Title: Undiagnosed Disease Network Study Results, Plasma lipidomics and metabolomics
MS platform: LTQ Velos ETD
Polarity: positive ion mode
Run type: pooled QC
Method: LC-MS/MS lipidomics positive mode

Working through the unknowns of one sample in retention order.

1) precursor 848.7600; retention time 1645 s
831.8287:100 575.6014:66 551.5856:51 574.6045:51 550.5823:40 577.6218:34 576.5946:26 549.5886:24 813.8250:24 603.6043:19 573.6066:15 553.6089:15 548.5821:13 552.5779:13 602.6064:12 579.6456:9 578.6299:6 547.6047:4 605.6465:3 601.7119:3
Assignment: Ion formula C53H100NO6+; adduct and structure open. What was isolated is the M+2 isotope of that ion.

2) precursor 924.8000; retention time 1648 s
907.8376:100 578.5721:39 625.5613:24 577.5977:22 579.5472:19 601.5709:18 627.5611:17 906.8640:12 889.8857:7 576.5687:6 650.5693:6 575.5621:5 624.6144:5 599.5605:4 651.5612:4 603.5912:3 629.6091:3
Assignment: Ion formula C59H106NO6+; adduct and structure open. This scan alone may not settle the call.

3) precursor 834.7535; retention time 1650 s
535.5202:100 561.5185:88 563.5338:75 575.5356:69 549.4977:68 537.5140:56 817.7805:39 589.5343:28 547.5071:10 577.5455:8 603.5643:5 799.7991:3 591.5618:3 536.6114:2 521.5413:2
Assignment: Ion formula C52H100NO6+; adduct and structure open. This scan alone may not settle the call.

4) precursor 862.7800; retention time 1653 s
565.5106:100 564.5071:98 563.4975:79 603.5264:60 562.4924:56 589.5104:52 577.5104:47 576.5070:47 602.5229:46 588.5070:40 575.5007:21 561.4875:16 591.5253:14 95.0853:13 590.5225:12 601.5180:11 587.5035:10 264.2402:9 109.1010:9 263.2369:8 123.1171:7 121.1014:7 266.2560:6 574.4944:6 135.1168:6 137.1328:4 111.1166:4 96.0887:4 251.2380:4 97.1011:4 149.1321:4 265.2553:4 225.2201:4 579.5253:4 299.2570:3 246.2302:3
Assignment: Tentative composition C54H102NO6+. What was isolated is the M+2 isotope of that ion.

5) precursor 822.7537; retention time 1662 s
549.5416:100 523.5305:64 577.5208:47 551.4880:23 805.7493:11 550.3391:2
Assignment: Ion formula C51H100NO6+; adduct and structure open. This scan alone may not settle the call.

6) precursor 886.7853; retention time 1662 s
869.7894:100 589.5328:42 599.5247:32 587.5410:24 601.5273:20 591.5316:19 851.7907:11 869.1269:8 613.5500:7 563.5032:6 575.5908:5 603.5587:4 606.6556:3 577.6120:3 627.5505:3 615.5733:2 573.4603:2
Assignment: Ion formula C56H104NO6+; adduct and structure open. This scan alone may not settle the call.

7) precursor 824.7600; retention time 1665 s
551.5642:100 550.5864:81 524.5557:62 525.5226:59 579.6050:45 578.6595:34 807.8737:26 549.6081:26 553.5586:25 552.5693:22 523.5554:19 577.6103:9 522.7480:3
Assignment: Tentative composition C51H100NO6+. What was isolated is the M+2 isotope of that ion.

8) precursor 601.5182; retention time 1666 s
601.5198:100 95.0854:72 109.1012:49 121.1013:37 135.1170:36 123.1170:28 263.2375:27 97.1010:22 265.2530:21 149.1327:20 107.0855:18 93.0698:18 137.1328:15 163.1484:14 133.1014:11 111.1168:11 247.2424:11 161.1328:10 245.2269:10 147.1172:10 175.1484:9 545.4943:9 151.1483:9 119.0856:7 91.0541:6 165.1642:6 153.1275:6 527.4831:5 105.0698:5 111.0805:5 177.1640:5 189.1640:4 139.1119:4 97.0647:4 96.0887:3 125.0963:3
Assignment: Ion C39H69O4+, likely [M+H-H2O]+ of C39H70O5; structure open. (p = 0.85).
Peak formulas, by exact mass: 601.5198 C39H69O4+ (precursor) | 545.4943 C36H65O3+ (loss of C3H4O) | 527.4831 C36H63O2+ (loss of C3H6O2) | 265.2530 C18H33O+ | 263.2375 C18H31O+ | 247.2424 C18H31+ | 245.2269 C18H29+ | 189.1640 C14H21+ | 177.1640 C13H21+ | 175.1484 C13H19+ | 165.1642 C12H21+ | 163.1484 C12H19+ | 161.1328 C12H17+ | 153.1275 C10H17O+ | 151.1483 C11H19+ | 149.1327 C11H17+ | 147.1172 C11H15+ | 139.1119 C9H15O+ | 137.1328 C10H17+ | 135.1170 C10H15+ | 133.1014 C10H13+ | 125.0963 C8H13O+ | 123.1170 C9H15+ | 121.1013 C9H13+ | 119.0856 C9H11+ | 111.1168 C8H15+ | 111.0805 C7H11O+ | 109.1012 C8H13+ | 107.0855 C8H11+ | 105.0698 C8H9+ | 97.1010 C7H13+ | 97.0647 C6H9O+ | 95.0854 C7H11+ | 93.0698 C7H9+ | 91.0541 C7H7+

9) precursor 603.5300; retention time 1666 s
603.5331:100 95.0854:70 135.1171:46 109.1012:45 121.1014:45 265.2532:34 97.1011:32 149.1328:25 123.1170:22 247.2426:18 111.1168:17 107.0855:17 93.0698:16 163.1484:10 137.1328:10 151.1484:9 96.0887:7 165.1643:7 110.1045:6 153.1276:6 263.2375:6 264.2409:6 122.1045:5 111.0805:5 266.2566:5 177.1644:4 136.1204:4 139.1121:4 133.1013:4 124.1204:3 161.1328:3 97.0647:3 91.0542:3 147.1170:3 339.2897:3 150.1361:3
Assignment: Small ions: 165.1643 C12H21+, 163.1484 C12H19+, 153.1276 C10H17O+, 151.1484 C11H19+, 149.1328 C11H17+, 139.1121 C9H15O+, 137.1328 C10H17+, 135.1171 C10H15+, 133.1013 C10H13+, 123.1170 C9H15+, 121.1014 C9H13+, 111.1168 C8H15+, 111.0805 C7H11O+, 109.1012 C8H13+, 107.0855 C8H11+, 97.1011 C7H13+, 95.0854 C7H11+, 93.0698 C7H9+.

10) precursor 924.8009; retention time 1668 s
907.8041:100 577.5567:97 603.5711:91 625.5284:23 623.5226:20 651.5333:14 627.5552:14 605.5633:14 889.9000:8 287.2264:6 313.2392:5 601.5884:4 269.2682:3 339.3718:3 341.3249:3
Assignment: Ion formula C59H106NO6+; adduct and structure open. Class: Glycerolipids. (p = 1.00).
Peak formulas, by exact mass: 651.5333 C43H71O4+ | 627.5552 C38H75O6+ | 623.5226 C38H71O6+ | 603.5711 C40H75O3+ | 577.5567 C38H73O3+

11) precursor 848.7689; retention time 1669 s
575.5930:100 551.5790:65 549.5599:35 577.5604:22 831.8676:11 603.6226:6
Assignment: Ion formula C53H102NO6+; adduct and structure open. This scan alone may not settle the call.

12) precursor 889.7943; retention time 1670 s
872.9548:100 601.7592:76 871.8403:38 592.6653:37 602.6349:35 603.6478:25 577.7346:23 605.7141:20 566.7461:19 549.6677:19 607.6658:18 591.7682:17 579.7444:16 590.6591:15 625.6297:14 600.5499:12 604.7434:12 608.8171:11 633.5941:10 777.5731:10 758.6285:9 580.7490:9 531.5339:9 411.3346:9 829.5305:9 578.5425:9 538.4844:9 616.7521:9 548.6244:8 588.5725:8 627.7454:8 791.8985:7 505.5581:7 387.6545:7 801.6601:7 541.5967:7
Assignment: Tentative composition C55H105N2O6+. Another ion of the same compound would help confirm this.

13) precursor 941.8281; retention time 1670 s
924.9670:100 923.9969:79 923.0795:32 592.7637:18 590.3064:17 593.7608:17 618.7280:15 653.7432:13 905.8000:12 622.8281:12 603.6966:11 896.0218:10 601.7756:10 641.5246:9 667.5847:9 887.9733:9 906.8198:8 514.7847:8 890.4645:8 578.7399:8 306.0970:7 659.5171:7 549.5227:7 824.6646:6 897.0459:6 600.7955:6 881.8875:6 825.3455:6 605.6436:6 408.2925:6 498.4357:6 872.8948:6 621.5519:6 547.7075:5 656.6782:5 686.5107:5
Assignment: Tentative composition C59H109N2O6+. Another ion of the same compound would help confirm this.

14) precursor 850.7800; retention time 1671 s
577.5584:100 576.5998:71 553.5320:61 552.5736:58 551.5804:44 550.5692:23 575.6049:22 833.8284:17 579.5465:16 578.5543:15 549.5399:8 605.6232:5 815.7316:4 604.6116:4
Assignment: Tentative composition C53H102NO6+. What was isolated is the M+2 isotope of that ion.

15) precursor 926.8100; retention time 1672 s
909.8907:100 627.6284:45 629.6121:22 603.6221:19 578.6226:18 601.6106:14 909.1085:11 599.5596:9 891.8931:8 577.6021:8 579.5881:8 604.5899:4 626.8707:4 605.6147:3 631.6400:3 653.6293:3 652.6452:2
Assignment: Ion formula C59H106NO6+; adduct and structure open. What was isolated is the M+2 isotope of that ion.

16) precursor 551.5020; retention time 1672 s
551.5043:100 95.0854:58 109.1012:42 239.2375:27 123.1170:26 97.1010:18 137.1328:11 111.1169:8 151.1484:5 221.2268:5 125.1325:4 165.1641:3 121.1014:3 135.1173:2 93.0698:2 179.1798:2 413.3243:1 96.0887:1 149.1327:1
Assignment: Ion formula C35H67O4+; adduct and structure open. Class: Glycerolipids. (p = 1.00).
Peak formulas, by exact mass: 551.5043 C35H67O4+ (precursor) | 239.2375 C16H31O+ | 221.2268 C16H29+ | 165.1641 C12H21+ | 151.1484 C11H19+ | 137.1328 C10H17+ | 135.1173 C10H15+ | 125.1325 C9H17+ | 123.1170 C9H15+ | 121.1014 C9H13+ | 111.1169 C8H15+ | 109.1012 C8H13+ | 97.1010 C7H13+ | 95.0854 C7H11+
